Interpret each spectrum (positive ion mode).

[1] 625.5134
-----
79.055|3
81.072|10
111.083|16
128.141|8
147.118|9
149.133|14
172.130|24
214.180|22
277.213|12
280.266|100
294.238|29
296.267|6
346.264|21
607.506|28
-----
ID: Precursor loses H2O to 607.506. Fragments with one fitting formula: 149.133 C11H17+, 147.118 C11H15+. Eluted at 472 s.

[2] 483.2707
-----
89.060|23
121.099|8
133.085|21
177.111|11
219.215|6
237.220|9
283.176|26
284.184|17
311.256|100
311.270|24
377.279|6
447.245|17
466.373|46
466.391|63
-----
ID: Ion C22H44O9P+, likely [M+H]+ of C22H43O9P; structure open. Eluted at 473 s.

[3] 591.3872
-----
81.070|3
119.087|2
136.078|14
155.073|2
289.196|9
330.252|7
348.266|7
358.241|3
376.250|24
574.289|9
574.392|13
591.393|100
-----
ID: Composition C29H60KO9+; not identified further. This ion alone may not settle the call. Eluted at 474 s.

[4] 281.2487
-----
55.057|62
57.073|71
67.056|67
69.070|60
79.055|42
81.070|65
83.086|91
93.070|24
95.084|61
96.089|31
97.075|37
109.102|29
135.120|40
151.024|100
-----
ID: Composition C18H33O2+; not identified further. Possibly formed in the source. Some main peaks are unassigned, so the spectrum may be mixed. Eluted at 475 s.

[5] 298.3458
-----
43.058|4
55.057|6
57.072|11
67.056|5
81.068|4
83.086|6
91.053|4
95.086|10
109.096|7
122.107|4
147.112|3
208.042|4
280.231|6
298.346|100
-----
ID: Fragments with one fitting formula: 95.086 C7H11+, 83.086 C6H11+, 67.056 C5H7+. Eluted at 476 s.

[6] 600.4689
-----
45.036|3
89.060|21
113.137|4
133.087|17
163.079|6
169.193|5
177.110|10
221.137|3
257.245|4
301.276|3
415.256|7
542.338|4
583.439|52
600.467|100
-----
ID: [M+NH4]+ of C30H62O10; probably Polidocanol, CCCCCCCCCCCCOCCOCCOCCOCCOCCOCCOCCOCCOCCO or a near isomer. Eluted at 477 s.
Candidates for C30H62O10 [M+NH4]+, with the chance of each: Polidocanol, CCCCCCCCCCCCOCCOCCOCCOCCOCCOCCOCCOCCOCCO 78%; other 22%
Peaks: m/z 600.467 C30H66NO10+ precursor; m/z 583.439 C30H63O10+ loss of NH3; m/z 415.256 C18H39O10+ loss of C12H27N; m/z 221.137 C10H21O5+; m/z 133.087 C6H13O3+; m/z 89.060 C4H9O2+

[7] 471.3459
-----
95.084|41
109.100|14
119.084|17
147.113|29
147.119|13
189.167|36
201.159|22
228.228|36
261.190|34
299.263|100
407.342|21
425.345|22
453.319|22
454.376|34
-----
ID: Composition C30H47O4+; not identified further. Some main peaks are unassigned, so the spectrum may be mixed. Eluted at 477 s.

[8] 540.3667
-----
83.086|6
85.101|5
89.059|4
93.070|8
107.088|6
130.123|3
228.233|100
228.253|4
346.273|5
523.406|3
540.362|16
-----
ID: Fragments with one fitting formula: 93.070 C7H9+, 85.101 C6H13+, 83.086 C6H11+. Formula candidates: C33H50NO5+ 0.42. Eluted at 479 s.

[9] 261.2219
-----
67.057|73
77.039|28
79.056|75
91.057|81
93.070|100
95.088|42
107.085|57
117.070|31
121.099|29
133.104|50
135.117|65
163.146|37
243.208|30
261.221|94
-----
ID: Best ion formula, uncertain: C18H29O+. This scan alone may not settle the call. Some main peaks are unassigned, so the spectrum may be mixed. Eluted at 479 s.

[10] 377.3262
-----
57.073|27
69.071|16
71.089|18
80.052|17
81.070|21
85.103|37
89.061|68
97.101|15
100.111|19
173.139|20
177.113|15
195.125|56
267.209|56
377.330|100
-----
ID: Ion C21H45O5+, likely [M+H]+ of C21H44O5; structure open. Some main peaks are unassigned, so the spectrum may be mixed. Eluted at 480 s.

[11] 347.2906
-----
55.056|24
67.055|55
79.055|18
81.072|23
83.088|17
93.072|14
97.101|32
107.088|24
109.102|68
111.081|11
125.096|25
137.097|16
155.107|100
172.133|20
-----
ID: Best ion formula, uncertain: C18H39N2O4+. Eluted at 480 s.
Peaks: m/z 172.133 C9H18NO2+ loss of C9H21NO2; m/z 155.107 C9H15O2+ loss of C9H24N2O2; m/z 137.097 C9H13O+; m/z 125.096 C8H13O+; m/z 111.081 C7H11O+; m/z 109.102 C8H13+; m/z 97.101 C7H13+; m/z 79.055 C6H7+; m/z 67.055 C5H7+

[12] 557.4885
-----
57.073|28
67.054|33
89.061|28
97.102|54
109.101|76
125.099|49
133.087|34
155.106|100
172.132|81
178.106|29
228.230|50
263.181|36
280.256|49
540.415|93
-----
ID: Best ion formula, uncertain: C32H65N2O5+. Eluted at 481 s.
Peaks: m/z 263.181 C20H23+; m/z 178.106 C7H16NO4+; m/z 155.106 C9H15O2+; m/z 109.101 C8H13+; m/z 97.102 C7H13+; m/z 67.054 C5H7+

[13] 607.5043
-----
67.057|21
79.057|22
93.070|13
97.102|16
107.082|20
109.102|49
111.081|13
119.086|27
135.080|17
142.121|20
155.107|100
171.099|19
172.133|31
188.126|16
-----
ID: Fragments with one fitting formula: 119.086 C9H11+, 109.102 C8H13+, 97.102 C7H13+. Eluted at 482 s.

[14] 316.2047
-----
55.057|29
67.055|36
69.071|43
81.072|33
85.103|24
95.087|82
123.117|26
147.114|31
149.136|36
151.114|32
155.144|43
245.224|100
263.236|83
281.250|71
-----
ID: Best ion formula, uncertain: C18H31KNO+. This ion alone may not settle the call. Eluted at 484 s.

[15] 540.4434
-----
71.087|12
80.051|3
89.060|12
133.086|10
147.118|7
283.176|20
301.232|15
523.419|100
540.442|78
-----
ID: Precursor loses NH3 to 523.419. Fragments with one fitting formula: 147.118 C11H15+, 89.060 C4H9O2+, 71.087 C5H11+. Eluted at 484 s.

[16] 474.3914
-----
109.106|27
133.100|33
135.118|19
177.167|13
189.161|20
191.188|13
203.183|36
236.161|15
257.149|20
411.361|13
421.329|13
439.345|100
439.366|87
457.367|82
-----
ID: Precursor loses NH3 to 457.367. Fragments with one fitting formula: 135.118 C10H15+. Eluted at 484 s.

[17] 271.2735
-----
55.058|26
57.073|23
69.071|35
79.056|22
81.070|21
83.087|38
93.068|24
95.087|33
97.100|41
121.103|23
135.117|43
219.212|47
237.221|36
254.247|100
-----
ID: Ion C16H35N2O+, likely [M+H]+ of C16H34N2O; structure open. Eluted at 487 s.
Candidates for C16H34N2O [M+H]+, with the chance of each: 16-aminohexadecanamide, NCCCCCCCCCCCCCCCC(N)=O 16%; other 84%
Peaks: m/z 254.247 C16H32NO+ loss of NH3; m/z 135.117 C10H15+ loss of C6H20N2O; m/z 97.100 C7H13+ loss of C9H22N2O; m/z 81.070 C6H9+ loss of C10H26N2O; m/z 69.071 C5H9+

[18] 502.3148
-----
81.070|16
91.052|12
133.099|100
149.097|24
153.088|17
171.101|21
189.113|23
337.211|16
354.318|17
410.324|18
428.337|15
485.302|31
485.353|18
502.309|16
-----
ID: Fragments with one fitting formula: 81.070 C6H9+. Eluted at 487 s.

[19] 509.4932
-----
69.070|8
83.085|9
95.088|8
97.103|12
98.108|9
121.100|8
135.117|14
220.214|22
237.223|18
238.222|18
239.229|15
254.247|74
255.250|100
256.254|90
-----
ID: Possibly a dimer of the ion at 255.250. Fragments with one fitting formula: 135.117 C10H15+, 83.085 C6H11+, 69.070 C5H9+. Eluted at 487 s.

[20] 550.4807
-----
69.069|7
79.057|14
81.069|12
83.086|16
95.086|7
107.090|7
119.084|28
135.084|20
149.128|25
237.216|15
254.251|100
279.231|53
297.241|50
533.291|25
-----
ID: Composition C34H64NO4+; not identified further. This scan alone may not settle the call. Some main peaks are unassigned, so the spectrum may be mixed. Eluted at 487 s.

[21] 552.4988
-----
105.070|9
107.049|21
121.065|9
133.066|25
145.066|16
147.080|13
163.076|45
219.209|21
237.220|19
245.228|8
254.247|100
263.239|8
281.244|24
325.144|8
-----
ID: Best ion formula, uncertain: C34H66NO4+. This scan alone may not settle the call. Eluted at 489 s.
Peaks: m/z 263.239 C18H31O+; m/z 254.247 C16H32NO+; m/z 245.228 C18H29+; m/z 237.220 C16H29O+; m/z 219.209 C16H27+; m/z 163.076 C10H11O2+; m/z 147.080 C10H11O+; m/z 145.066 C10H9O+; m/z 133.066 C9H9O+; m/z 121.065 C8H9O+; m/z 107.049 C7H7O+; m/z 105.070 C8H9+

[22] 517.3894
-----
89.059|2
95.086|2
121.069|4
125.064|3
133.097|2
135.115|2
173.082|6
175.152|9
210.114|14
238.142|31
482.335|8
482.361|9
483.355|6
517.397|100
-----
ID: Fragments with one fitting formula: 95.086 C7H11+, 89.059 C4H9O2+. Eluted at 491 s.

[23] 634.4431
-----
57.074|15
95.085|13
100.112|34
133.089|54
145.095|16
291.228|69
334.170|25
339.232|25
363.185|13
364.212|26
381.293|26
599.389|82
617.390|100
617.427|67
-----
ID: Fragments with one fitting formula: 100.112 C6H14N+. Eluted at 492 s.

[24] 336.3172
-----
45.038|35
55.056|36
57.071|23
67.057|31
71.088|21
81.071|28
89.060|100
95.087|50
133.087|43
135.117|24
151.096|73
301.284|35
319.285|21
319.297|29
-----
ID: Fragments with one fitting formula: 135.117 C10H15+, 95.087 C7H11+, 89.060 C4H9O2+, 81.071 C6H9+. Eluted at 492 s.

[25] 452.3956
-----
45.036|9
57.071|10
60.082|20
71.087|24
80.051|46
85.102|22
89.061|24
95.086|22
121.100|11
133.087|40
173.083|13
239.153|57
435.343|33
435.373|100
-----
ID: Fragments with one fitting formula: 95.086 C7H11+, 89.061 C4H9O2+, 85.102 C6H13+, 80.051 C5H6N+, 71.087 C5H11+, 60.082 C3H10N+, 57.071 C4H9+. Eluted at 492 s.

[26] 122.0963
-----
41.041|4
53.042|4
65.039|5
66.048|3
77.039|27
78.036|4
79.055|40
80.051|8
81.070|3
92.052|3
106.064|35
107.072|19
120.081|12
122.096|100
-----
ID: Ion C8H12N+, likely [M+H]+ of C8H11N; structure open. Eluted at 493 s.
Candidates for C8H11N [M+H]+, with the chance of each: 2,4,6-Trimethylpyridine, Cc1cc(C)nc(C)c1 21%; 3,5-Xylidine, Cc1cc(C)cc(N)c1 4%; 2,3-Xylidine, Cc1cccc(N)c1C 3%; 2,4-Dimethylaniline, Cc1ccc(N)c(C)c1 3%; other 69%
Peaks: m/z 122.096 C8H12N+ precursor; m/z 106.064 C7H8N+ loss of CH4; m/z 81.070 C6H9+ loss of C2H3N; m/z 80.051 C5H6N+ loss of C3H6; m/z 79.055 C6H7+ loss of C2H5N; m/z 77.039 C6H5+ loss of C2H7N; m/z 65.039 C5H5+ loss of C3H7N

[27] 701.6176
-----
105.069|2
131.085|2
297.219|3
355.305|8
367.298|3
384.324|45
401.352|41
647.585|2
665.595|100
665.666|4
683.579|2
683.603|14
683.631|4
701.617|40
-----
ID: [M+H]+ of C44H80N2O4; a weak lead is CCCCCCC(O)CCCCCCCCCCC(=O)NCc1cccc(CNC(=O)CCCCCCCCCCC(O)CCCCCC)c1 or something close to it. Eluted at 493 s.
Candidates for C44H80N2O4 [M+H]+, with the chance of each: CCCCCCC(O)CCCCCCCCCCC(=O)NCc1cccc(CNC(=O)CCCCCCCCCCC(O)CCCCCC)c1 55%; CCCCCCC(O)CCCCCCCCCCC(=O)NCc1ccc(CNC(=O)CCCCCCCCCCC(O)CCCCCC)cc1 5%; other 40%
Peaks: m/z 701.617 C44H81N2O4+ precursor; m/z 683.603 C44H79N2O3+ loss of H2O; m/z 665.595 C44H77N2O2+ loss of 2 H2O; m/z 401.352 C26H45N2O+; m/z 384.324 C26H42NO+

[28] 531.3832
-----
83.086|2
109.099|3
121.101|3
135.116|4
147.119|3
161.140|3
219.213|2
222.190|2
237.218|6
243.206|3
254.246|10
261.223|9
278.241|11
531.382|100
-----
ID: Composition C27H56NaO8+; not identified further. This ion alone may not settle the call. Eluted at 493 s.

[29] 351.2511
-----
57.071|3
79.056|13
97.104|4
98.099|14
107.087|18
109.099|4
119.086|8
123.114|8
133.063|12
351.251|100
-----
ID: Probably MG 16:1, C19H36O4, as [M+Na]+. This ion alone may not settle the call. Eluted at 495 s.
Peaks: m/z 351.251 C19H36NaO4+ precursor; m/z 133.063 C7H10NaO+; m/z 119.086 C9H11+; m/z 107.087 C8H11+; m/z 79.056 C6H7+; m/z 57.071 C4H9+

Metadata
Source given for the study: unidentified soil organisms
Mass spectrometer: TripleTOF 5600
This injection: material: soil; method: positive mode, TripleTOF 5600
Data set: Nitrogen deposition soil samples
Repository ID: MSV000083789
